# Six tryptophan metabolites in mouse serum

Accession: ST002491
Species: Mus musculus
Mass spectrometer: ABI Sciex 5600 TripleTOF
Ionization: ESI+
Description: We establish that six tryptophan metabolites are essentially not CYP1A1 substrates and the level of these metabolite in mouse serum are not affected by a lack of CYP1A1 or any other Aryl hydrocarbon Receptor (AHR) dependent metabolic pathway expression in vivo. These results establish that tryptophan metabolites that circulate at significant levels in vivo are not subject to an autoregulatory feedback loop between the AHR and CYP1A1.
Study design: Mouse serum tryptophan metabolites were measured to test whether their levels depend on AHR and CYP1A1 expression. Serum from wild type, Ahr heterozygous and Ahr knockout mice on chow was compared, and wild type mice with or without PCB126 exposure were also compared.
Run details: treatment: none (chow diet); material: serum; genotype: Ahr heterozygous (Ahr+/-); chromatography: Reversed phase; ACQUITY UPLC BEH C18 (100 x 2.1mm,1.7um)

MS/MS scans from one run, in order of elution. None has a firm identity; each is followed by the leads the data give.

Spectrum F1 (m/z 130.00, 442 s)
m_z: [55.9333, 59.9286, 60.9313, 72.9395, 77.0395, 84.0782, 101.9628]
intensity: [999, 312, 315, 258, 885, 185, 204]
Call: Likely inorganic or metal-containing ion. Estimated probability 0.80.

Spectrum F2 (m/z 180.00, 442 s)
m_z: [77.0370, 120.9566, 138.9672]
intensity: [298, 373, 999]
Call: Likely inorganic or metal-containing ion. A better scan would help confirm this. Estimated probability 0.78.

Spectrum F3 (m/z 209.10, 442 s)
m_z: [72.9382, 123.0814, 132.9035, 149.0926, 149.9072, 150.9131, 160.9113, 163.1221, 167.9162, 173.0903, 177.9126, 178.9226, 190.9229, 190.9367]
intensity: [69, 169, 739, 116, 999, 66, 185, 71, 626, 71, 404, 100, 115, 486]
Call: Likely inorganic or metal-containing ion. Estimated probability 0.80.

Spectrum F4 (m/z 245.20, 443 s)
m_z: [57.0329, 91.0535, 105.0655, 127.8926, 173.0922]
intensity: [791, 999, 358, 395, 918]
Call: Likely inorganic or metal-containing ion. A better scan would help confirm this. Estimated probability 0.78.

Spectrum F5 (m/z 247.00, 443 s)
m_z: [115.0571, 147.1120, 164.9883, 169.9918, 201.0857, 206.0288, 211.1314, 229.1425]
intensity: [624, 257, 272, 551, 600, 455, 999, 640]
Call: Likely inorganic or metal-containing ion. A better scan would help confirm this. Estimated probability 0.78.

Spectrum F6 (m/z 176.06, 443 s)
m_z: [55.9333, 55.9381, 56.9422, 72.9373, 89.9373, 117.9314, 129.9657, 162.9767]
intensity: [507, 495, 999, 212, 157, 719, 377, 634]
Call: Likely inorganic or metal-containing ion. A better scan would help confirm this. Estimated probability 0.78. The spectrum may be mixed.

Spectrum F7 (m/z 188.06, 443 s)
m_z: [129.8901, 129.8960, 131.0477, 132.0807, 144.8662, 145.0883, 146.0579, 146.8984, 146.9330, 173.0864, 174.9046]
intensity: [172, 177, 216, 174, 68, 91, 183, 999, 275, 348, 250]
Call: Likely inorganic or metal-containing ion. A better scan would help confirm this. Estimated probability 0.78.

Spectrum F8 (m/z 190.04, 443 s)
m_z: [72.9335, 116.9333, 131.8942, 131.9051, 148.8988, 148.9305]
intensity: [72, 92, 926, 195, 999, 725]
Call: Likely inorganic or metal-containing ion. Estimated probability 0.80.

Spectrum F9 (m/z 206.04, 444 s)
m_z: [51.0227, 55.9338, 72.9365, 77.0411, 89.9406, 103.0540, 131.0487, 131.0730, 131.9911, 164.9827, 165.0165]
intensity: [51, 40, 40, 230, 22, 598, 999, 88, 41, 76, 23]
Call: Likely inorganic or metal-containing ion. A better scan would help confirm this. Estimated probability 0.78.

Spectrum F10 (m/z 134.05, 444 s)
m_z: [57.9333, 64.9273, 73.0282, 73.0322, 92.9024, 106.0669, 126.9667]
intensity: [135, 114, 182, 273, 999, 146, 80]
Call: Likely inorganic or metal-containing ion. Estimated probability 0.80.

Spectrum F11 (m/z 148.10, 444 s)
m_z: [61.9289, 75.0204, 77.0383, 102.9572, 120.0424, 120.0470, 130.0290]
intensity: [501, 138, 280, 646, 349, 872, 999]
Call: Likely inorganic or metal-containing ion. A better scan would help confirm this. Estimated probability 0.78.

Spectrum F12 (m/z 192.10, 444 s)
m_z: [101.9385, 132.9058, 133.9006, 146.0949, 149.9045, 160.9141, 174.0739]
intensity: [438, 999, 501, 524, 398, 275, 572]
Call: Likely inorganic or metal-containing ion. A better scan would help confirm this. Estimated probability 0.78.

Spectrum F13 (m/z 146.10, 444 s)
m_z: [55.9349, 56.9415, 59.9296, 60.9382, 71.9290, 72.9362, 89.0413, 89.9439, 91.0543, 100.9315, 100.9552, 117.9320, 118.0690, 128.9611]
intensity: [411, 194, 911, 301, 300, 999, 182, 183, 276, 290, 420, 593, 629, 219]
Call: Likely inorganic or metal-containing ion. Estimated probability 0.80.

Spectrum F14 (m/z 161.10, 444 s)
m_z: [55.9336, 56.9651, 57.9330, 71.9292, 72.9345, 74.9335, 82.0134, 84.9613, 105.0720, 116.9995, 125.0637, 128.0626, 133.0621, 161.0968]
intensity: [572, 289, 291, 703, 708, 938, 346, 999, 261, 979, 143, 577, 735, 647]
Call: Likely inorganic or metal-containing ion. A better scan would help confirm this. Estimated probability 0.78.

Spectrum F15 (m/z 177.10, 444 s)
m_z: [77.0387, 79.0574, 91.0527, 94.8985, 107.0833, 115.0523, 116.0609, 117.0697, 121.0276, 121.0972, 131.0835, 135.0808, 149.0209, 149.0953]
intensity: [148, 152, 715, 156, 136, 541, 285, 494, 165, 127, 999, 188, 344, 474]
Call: Likely inorganic or metal-containing ion. A better scan would help confirm this. Estimated probability 0.78.

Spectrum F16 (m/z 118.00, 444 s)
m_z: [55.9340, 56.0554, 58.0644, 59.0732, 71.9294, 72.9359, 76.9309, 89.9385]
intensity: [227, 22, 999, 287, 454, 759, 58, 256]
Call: Likely inorganic or metal-containing ion. Estimated probability 0.80.

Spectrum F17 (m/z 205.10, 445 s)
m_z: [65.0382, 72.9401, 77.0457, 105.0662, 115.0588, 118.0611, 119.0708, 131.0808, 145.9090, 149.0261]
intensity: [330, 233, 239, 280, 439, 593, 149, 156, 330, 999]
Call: Likely inorganic or metal-containing ion. A better scan would help confirm this. Estimated probability 0.78.

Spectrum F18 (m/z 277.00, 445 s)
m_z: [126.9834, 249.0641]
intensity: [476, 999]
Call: Likely inorganic or metal-containing ion. A better scan would help confirm this. Estimated probability 0.78.

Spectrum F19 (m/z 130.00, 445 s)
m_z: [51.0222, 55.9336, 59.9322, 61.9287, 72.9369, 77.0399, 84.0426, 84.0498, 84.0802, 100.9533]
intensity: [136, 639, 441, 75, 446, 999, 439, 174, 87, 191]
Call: Likely inorganic or metal-containing ion. A better scan would help confirm this. Estimated probability 0.78.

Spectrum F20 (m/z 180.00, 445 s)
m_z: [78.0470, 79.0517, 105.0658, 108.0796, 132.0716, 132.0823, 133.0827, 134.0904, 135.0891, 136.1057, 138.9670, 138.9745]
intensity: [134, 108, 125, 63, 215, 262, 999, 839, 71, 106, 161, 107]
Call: Likely inorganic or metal-containing ion. A better scan would help confirm this. Estimated probability 0.78.

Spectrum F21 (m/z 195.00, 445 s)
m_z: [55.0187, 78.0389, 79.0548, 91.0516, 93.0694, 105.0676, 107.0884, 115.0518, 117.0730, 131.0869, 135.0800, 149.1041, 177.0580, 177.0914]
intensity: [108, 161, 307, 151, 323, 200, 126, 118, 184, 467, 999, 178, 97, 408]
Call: No formula scored well. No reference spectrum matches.

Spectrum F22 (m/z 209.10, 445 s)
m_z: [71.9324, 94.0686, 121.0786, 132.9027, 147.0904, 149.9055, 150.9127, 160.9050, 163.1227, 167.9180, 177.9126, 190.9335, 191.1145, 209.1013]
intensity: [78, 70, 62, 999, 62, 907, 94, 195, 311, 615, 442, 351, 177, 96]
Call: Likely inorganic or metal-containing ion. Estimated probability 0.80.

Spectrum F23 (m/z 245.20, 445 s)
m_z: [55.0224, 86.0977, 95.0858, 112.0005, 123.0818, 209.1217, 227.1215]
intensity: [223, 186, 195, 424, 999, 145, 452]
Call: Likely inorganic or metal-containing ion. A better scan would help confirm this. Estimated probability 0.78.

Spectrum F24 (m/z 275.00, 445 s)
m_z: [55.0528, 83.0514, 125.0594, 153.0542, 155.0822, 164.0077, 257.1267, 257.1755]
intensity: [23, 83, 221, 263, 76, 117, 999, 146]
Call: No formula scored well. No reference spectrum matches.

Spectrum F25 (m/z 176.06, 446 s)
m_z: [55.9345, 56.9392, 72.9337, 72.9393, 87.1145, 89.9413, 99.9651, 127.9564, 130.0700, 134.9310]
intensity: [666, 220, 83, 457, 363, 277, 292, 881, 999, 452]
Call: Likely inorganic or metal-containing ion. A better scan would help confirm this. Estimated probability 0.78.

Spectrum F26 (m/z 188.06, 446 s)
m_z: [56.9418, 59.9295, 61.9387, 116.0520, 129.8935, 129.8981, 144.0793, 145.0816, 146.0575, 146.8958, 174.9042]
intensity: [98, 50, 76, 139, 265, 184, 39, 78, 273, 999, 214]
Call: Likely inorganic or metal-containing ion. A better scan would help confirm this. Estimated probability 0.78.

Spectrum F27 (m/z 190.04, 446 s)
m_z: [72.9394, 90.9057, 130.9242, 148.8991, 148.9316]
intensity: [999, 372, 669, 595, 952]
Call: Likely inorganic or metal-containing ion. A better scan would help confirm this. Estimated probability 0.78.

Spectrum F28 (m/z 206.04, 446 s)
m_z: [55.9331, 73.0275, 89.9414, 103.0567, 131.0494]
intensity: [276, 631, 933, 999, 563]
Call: Likely inorganic or metal-containing ion. A better scan would help confirm this. Estimated probability 0.78.

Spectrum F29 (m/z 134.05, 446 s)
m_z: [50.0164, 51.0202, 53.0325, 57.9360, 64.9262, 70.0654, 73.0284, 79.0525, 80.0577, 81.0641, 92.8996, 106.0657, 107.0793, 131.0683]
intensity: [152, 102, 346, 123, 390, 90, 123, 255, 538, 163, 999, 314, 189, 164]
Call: Likely inorganic or metal-containing ion. A better scan would help confirm this. Estimated probability 0.78.
